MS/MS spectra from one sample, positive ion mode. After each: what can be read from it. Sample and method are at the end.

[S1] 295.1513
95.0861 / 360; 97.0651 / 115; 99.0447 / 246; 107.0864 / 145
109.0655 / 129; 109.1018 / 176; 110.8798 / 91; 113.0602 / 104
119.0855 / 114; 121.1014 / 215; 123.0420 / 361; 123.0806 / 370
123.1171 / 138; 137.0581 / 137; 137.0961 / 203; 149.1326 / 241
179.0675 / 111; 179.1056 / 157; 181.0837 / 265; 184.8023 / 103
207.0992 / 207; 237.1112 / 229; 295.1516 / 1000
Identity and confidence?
Tentative composition C14H24NaO5+. Another ion of the same compound would help confirm this. Confidence 0.64. Observed at 9.0 min.
Peak assignments: 95.0861 = C7H11+; 97.0651 = C6H9O+; 99.0447 = C5H7O2+; 107.0864 = C8H11+; 109.0655 = C7H9O+; 109.1018 = C8H13+; 113.0602 = C6H9O2+; 119.0855 = C9H11+; 121.1014 = C9H13+; 123.0420 = C5H8NaO2+; 123.0806 = C8H11O+; 123.1171 = C9H15+; 137.0581 = C6H10NaO2+; 137.0961 = C9H13O+; 149.1326 = C11H17+; 179.0675 = C8H12NaO3+; 179.1056 = C9H16NaO2+; 181.0837 = C8H14NaO3+; 207.0992 = C10H16NaO3+ loss of C4H8O2; 237.1112 = C11H18NaO4+ loss of C3H6O; 295.1516 = C14H24NaO5+ (precursor)

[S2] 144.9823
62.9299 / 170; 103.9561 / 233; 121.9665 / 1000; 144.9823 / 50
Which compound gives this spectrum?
Reads as inorganic or metal-containing ion. Confidence 0.80. Observed at 9.3 min.

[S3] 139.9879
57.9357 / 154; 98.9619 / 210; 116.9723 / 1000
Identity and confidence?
Reads as inorganic or metal-containing ion. Confidence 0.80. Observed at 9.1 min.

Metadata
Species: Homo sapiens
Mass spectrometer: Q Exactive
Preparation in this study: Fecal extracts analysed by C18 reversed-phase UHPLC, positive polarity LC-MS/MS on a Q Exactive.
Time: day 10
Material: feces
Method: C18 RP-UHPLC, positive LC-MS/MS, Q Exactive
Data set: SEED - Hyperbaric Follow-Up Nov 2020
Tags: human, fecal
MassIVE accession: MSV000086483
